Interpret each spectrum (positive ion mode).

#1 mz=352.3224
352.324	55	C22H42NO2+ precursor
335.296	608	C22H39O2+ (loss of NH3)
317.285	133	C22H37O+ (loss of H2O + NH3)
161.133	65	C12H17+
141.128	96	C9H17O+
137.133	125	C10H17+
135.117	108	C10H15+
133.101	57	C10H13+
127.112	89	C8H15O+
123.117	333	C9H15+
121.102	110	C9H13+
119.086	55	C9H11+
111.117	64	C8H15+
109.102	598	C8H13+
107.086	100	C8H11+
97.102	161	C7H13+
97.065	53	C6H9O+
95.086	933	C7H11+
93.070	126	C7H9+
86.060	76
83.086	210	C6H11+
81.070	999	C6H9+
79.054	97	C6H7+
71.086	157	C5H11+
69.070	306	C5H9+
67.055	608	C5H7+
57.070	343	C4H9+
55.055	173	C4H7+
Result: Tentatively the lipid FA 22:3 (C22H38O2, [M+NH4]+). Estimated probability 0.51. Observed at 7.5 min.

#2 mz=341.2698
327.255	448	C19H35O4+ (loss of CH2)
309.243	94	C19H33O3+ (loss of CH4O)
291.233	999	C19H31O2+ (loss of CH6O2)
273.222	130	C19H29O+ (loss of CH8O3)
263.238	162	C18H31O+ (loss of C2H6O3)
245.228	160	C18H29+ (loss of C2H8O4)
149.133	135	C11H17+
147.117	117	C11H15+
135.117	317	C10H15+
133.102	157	C10H13+
123.117	97	C9H15+
121.101	498	C9H13+
119.086	134	C9H11+
111.117	94	C8H15+
109.101	252	C8H13+
107.086	309	C8H11+
97.102	220	C7H13+
97.065	113	C6H9O+
95.086	399	C7H11+
93.070	358	C7H9+
91.054	124	C7H7+
83.086	297	C6H11+
81.070	440	C6H9+
79.054	197	C6H7+
69.070	342	C5H9+
67.055	271	C5H7+
57.070	119	C4H9+
55.055	219	C4H7+
Result: Likely formula C20H36O4 ([M+H]+, ion C20H37O4+). Estimated probability 0.85. Observed at 7.5 min.

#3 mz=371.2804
325.239	800	C19H33O4+ (loss of C2H6O)
307.227	999	C19H31O3+ (loss of C2H8O2)
289.216	385	C19H29O2+ (loss of C2H10O3)
279.233	477	C18H31O2+ (loss of C3H8O3)
261.221	140	C18H29O+
251.238	453	C17H31O+
149.133	150	C11H17+
135.117	291	C10H15+
129.055	134	C6H9O3+
123.117	173	C9H15+
121.101	389	C9H13+
111.044	803	C6H7O2+
109.101	360	C8H13+
107.086	235	C8H11+
97.101	145	C7H13+
97.065	126	C6H9O+
95.086	660	C7H11+
93.070	341	C7H9+
85.029	132	C4H5O2+
83.086	219	C6H11+
83.049	254	C5H7O+
81.070	551	C6H9+
79.054	165	C6H7+
69.070	319	C5H9+
67.924	149
67.054	390	C5H7+
57.070	161	C4H9+
55.055	127	C4H7+
Result: Likely formula C21H38O5 ([M+H]+, ion C21H39O5+). Estimated probability 0.80. Observed at 7.5 min.

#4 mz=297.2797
297.280	999	C19H37O2+ precursor
261.259	40	C19H33+ (loss of 2 H2O)
186.032	42
163.148	51	C12H19+
149.133	74	C11H17+
137.133	64	C10H17+
135.117	100	C10H15+
123.117	144	C9H15+
121.101	105	C9H13+
113.096	36	C7H13O+
111.117	68	C8H15+
109.101	302	C8H13+
107.086	102	C8H11+
97.102	225	C7H13+
95.086	453	C7H11+
93.070	85	C7H9+
85.101	38	C6H13+
85.065	116	C5H9O+
83.086	305	C6H11+
81.070	381	C6H9+
79.054	41	C6H7+
71.086	99	C5H11+
71.049	88	C4H7O+
69.070	444	C5H9+
67.055	173	C5H7+
57.070	191	C4H9+
57.034	37	C3H5O+
55.055	215	C4H7+
Result: Tentatively the lipid FA 18:1 methyl ester (C19H36O2, [M+H]+). Estimated probability 0.62. Observed at 7.6 min.

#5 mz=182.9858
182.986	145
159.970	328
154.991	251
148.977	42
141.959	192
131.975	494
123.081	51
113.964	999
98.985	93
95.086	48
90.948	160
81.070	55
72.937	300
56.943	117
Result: Reads as inorganic or metal-containing ion. A better scan would help confirm this. Estimated probability 0.76. Observed at 7.6 min.

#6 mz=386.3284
337.276	999
319.265	148	C21H35O2+ (loss of CH9NO2)
309.280	498	C20H37O2+ (loss of C2H7NO2)
291.269	68	C20H35O+ (loss of C2H9NO3)
135.117	51	C10H15+
123.118	74	C9H15+
121.102	61	C9H13+
109.102	175	C8H13+
107.086	46	C8H11+
105.070	52	C8H9+
97.102	71	C7H13+
95.086	262	C7H11+
93.071	60	C7H9+
85.065	96	C5H9O+
83.086	74	C6H11+
81.070	230	C6H9+
69.070	84	C5H9+
67.055	91	C5H7+
57.070	83	C4H9+
57.034	84	C3H5O+
55.055	87	C4H7+
Result: Likely formula C22H40O4 ([M+NH4]+, ion C22H44NO4+). Class: Fatty Acyls. Estimated probability 0.95. Observed at 7.6 min.

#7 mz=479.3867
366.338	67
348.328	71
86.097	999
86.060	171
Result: By mass alone: 86.097 C5H12N+, 86.060 C4H8NO+. Tentative formulas, best first: C28H51N2O4+ 0.14. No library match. Observed at 7.6 min.

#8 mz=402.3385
402.340	67	C26H44NO2+ precursor
384.328	113	C26H42NO+ (loss of H2O)
288.233	46	C19H30NO+
122.097	802	C8H12N+
105.070	999	C8H9+
95.086	66	C7H11+
83.086	50	C6H11+
81.070	64	C6H9+
69.070	61	C5H9+
67.055	55	C5H7+
57.070	41	C4H9+
55.055	50	C4H7+
Result: Likely formula C26H43NO2 ([M+H]+, ion C26H44NO2+). Class: Fatty Acyls. Estimated probability 0.75. Observed at 7.7 min.

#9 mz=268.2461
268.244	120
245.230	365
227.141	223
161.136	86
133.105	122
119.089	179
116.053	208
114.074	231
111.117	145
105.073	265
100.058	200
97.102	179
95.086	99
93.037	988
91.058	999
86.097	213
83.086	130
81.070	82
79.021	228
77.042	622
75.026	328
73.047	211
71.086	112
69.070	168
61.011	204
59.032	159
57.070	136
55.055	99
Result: By mass alone: 57.070 C4H9+, 55.055 C4H7+. No confident formula. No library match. Observed at 7.7 min.

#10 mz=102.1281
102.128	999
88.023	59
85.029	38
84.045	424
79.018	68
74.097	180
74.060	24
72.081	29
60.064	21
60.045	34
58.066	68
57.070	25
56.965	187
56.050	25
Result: The ion is C6H16N+. Observed at 7.7 min.

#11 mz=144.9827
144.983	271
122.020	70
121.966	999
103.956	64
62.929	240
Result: Reads as inorganic or metal-containing ion. Estimated probability 0.80. Observed at 7.8 min.

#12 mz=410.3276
146.082	999	C6H12NO3+
128.071	46	C6H10NO2+
86.060	548	C4H8NO+
68.050	128	C4H6N+
Result: Best ion formula, uncertain: C24H44NO4+. Estimated probability 0.65. Observed at 7.8 min.

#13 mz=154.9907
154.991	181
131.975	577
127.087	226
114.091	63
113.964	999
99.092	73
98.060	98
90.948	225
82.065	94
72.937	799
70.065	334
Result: Probably not a sample metabolite as such: iron adduct ion, FeC4H7N2O+. Estimated probability 0.95. Observed at 7.8 min.

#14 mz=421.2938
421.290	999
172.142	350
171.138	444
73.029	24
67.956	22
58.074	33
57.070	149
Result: By mass alone: 171.138 C10H19O2+, 73.029 C3H5O2+, 57.070 C4H9+. No confident formula. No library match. Observed at 7.8 min.

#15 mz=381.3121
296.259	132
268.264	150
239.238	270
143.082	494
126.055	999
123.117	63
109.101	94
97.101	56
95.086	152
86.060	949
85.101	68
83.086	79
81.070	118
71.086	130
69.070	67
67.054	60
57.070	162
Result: Tentative formulas, best first: C22H41N2O3+ 0.57. If right, neutral C22H40N2O3, [M+H]+. Assuming C22H41N2O3+: fragments: 296.259 C18H34NO2+, 268.264 C17H34NO+, 239.238 C16H31O+, 143.082 C6H11N2O2+, 126.055 C6H8NO2+, 123.117 C9H15+, 109.101 C8H13+, 97.101 C7H13+, 95.086 C7H11+, 86.060 C4H8NO+, 85.101 C6H13+, 83.086 C6H11+, 81.070 C6H9+, 71.086 C5H11+, 69.070 C5H9+, 67.054 C5H7+, 57.070 C4H9+. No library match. Observed at 7.8 min.

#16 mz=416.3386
375.289	142
335.259	216	C21H35O3+ (loss of C2H11NO2)
321.281	340	C21H37O2+ (loss of C2H9NO3)
317.249	367
316.265	213
289.254	474	C20H33O+
175.148	178	C13H19+
137.133	175	C10H17+
135.117	206	C10H15+
133.101	131	C10H13+
123.117	269	C9H15+
122.097	744
121.102	278	C9H13+
120.089	284
119.086	634	C9H11+
109.102	676	C8H13+
107.086	146	C8H11+
105.070	999	C8H9+
97.102	285	C7H13+
95.086	893	C7H11+
93.070	158	C7H9+
83.086	320	C6H11+
81.070	895	C6H9+
79.054	145	C6H7+
69.070	354	C5H9+
67.055	464	C5H7+
57.070	185	C4H9+
55.055	246	C4H7+
Result: Best ion formula, uncertain: C23H46NO5+. A better scan would help confirm this. Estimated probability 0.78. Observed at 7.9 min.

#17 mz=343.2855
343.287	311	C20H39O4+ precursor
293.249	259	C19H33O2+ (loss of CH6O2)
275.238	210	C19H31O+ (loss of CH8O3)
265.253	459	C18H33O+ (loss of C2H6O3)
247.243	570	C18H31+ (loss of C2H8O4)
163.149	169	C12H19+
149.133	330	C11H17+
135.117	465	C10H15+
125.097	147	C8H13O+
123.117	250	C9H15+
121.102	529	C9H13+
111.117	198	C8H15+
111.081	156	C7H11O+
109.101	562	C8H13+
107.086	336	C8H11+
97.102	460	C7H13+
97.065	241	C6H9O+
95.086	999	C7H11+
93.070	284	C7H9+
85.101	153	C6H13+
83.086	562	C6H11+
81.070	876	C6H9+
79.054	165	C6H7+
71.086	247	C5H11+
69.070	652	C5H9+
67.055	481	C5H7+
57.070	356	C4H9+
55.055	299	C4H7+
Result: [M+H]+ of C20H38O4; a weak lead is Eicosanedioic acid, O=C(O)CCCCCCCCCCCCCCCCCCC(=O)O or something close to it. Estimated probability 0.51. Observed at 7.9 min.
Candidates for C20H38O4 [M+H]+, with the chance of each: Eicosanedioic acid, O=C(O)CCCCCCCCCCCCCCCCCCC(=O)O 0.42 | other 0.58

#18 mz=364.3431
151.097	484	C6H15O4+
133.086	225
130.086	50
107.070	50	C4H11O3+
89.060	999
85.101	175	C6H13+
71.086	301	C5H11+
69.070	41	C5H9+
68.022	44
57.070	319	C4H9+
Result: [M+NH4]+ of C20H42O4; a weak lead is 2-[2-(2-tetradecoxyethoxy)ethoxy]ethanol, CCCCCCCCCCCCCCOCCOCCOCCO or something close to it. Class: Organooxygen compounds. Estimated probability 0.63. Observed at 8.0 min.
Candidates for C20H42O4 [M+NH4]+, with the chance of each: 2-[2-(2-tetradecoxyethoxy)ethoxy]ethanol, CCCCCCCCCCCCCCOCCOCCOCCO 0.63 | other 0.37

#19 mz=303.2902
130.087	45
109.101	50	C8H13+
107.071	668	C4H11O3+
95.086	106	C7H11+
93.070	48	C7H9+
89.060	999
85.101	361	C6H13+
83.086	42	C6H11+
81.070	91	C6H9+
71.086	633	C5H11+
69.070	50	C5H9+
67.054	73	C5H7+
57.070	729	C4H9+
55.055	52	C4H7+
Result: [M+H]+ of C18H38O3; a weak lead is 2-(2-tetradecoxyethoxy)ethanol, CCCCCCCCCCCCCCOCCOCCO or something close to it. Class: Organooxygen compounds. Estimated probability 0.56. Observed at 8.0 min.
Candidates for C18H38O3 [M+H]+, with the chance of each: 2-(2-tetradecoxyethoxy)ethanol, CCCCCCCCCCCCCCOCCOCCO 0.56 | other 0.44

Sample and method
Sample origin: Ruegeria arenilitoris
Acquired on: Q Exactive Plus
Preparation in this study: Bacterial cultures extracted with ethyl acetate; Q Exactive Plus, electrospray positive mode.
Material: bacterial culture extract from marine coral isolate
Method: Q Exactive Plus, positive ESI
Extract: ethyl acetate
Dataset: 18 Bacterial Strains 03092020
Tags: marine, bacteria
